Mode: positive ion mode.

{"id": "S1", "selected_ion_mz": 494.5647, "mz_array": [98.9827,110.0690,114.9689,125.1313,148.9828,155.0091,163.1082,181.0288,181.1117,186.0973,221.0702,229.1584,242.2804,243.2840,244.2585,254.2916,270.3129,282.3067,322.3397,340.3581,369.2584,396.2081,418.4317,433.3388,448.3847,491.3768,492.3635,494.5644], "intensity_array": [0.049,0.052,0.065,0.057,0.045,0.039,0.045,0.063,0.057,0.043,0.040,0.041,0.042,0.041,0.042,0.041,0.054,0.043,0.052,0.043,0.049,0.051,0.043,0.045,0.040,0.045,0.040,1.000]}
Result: Best ion formula, uncertain: C34H72N+. A better scan would help confirm this. RT 7.9 min.

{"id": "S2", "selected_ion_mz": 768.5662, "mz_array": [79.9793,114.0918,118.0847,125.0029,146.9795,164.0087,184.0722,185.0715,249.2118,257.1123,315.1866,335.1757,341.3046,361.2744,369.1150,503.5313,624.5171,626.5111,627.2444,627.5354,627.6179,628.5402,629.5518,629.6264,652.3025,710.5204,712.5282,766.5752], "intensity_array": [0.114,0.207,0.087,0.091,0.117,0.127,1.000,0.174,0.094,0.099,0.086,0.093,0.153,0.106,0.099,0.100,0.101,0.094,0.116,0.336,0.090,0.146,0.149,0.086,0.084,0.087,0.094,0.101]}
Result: Low-mass fragments fit 114.0918 C6H12NO+. No confident formula. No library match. RT 8.6 min.

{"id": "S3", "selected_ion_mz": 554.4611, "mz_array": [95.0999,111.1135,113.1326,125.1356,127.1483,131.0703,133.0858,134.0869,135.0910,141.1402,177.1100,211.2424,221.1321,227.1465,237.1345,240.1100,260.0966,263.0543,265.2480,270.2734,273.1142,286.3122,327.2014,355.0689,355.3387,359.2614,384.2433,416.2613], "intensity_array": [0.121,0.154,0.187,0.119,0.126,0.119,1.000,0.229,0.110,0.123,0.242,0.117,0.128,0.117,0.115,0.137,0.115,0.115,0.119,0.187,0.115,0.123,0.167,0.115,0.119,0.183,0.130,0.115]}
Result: Low-mass fragments fit 127.1483 C9H19+, 113.1326 C8H17+. No confident formula. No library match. RT 8.0 min.

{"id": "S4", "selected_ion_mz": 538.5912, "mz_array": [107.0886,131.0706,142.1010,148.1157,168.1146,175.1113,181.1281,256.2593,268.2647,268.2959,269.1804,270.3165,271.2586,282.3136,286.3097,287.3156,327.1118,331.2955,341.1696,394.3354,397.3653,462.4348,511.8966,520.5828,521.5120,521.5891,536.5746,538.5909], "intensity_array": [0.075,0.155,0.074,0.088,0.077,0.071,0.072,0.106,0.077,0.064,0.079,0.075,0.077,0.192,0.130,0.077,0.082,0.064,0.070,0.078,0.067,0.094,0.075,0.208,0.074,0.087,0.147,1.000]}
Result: Best ion formula, uncertain: C36H76NO+. RT 8.5 min.

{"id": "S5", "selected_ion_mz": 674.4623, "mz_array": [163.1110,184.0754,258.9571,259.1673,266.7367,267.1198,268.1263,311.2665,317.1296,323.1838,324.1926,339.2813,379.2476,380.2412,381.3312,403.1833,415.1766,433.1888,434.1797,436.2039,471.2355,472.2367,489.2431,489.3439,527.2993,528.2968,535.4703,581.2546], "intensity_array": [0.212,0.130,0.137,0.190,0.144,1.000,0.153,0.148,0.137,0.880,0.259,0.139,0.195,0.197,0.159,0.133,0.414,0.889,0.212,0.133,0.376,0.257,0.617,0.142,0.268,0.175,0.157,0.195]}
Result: Best ion formula, uncertain: C39H64NO8+. A better scan would help confirm this. Much of the strong signal is not assigned to this ion. RT 7.8 min.

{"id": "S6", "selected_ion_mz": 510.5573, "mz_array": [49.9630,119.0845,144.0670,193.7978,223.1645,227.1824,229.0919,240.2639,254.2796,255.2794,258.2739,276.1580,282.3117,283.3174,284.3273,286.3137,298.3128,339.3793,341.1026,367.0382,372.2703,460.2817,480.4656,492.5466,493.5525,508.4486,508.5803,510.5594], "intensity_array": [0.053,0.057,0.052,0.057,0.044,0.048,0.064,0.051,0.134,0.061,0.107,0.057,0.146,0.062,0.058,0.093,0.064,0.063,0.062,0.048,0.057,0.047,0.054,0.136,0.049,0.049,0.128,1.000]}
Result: Best ion formula, uncertain: C34H72NO+. A better scan would help confirm this. RT 8.4 min.

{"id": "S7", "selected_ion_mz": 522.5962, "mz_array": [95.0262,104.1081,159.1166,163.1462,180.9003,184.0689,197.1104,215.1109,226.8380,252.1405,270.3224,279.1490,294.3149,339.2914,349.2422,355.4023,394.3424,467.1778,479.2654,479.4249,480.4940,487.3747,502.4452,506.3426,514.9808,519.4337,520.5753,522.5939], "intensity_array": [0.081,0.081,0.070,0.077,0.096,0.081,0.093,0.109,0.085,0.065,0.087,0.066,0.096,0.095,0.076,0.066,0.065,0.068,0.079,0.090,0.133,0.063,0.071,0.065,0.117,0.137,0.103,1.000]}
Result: Best ion formula, uncertain: C36H76N+. RT 8.1 min.

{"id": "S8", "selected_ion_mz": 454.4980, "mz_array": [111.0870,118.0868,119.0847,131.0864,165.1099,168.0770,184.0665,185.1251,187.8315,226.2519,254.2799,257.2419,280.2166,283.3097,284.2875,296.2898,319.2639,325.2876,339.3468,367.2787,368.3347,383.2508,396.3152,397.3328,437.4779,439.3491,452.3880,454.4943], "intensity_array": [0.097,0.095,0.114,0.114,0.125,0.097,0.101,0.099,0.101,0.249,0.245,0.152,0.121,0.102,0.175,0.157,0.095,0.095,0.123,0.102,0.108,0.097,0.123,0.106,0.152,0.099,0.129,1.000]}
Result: Best ion formula, uncertain: C30H64NO+. Much of the strong signal is not assigned to this ion. RT 8.1 min.

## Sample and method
Species named by the depositors: Pseudomonas aeruginosa group
Instrument: maXis
Material: sputum culture in artificial CF medium
Setting: pH 7.5
Title: WinCF pH Experiments
MassIVE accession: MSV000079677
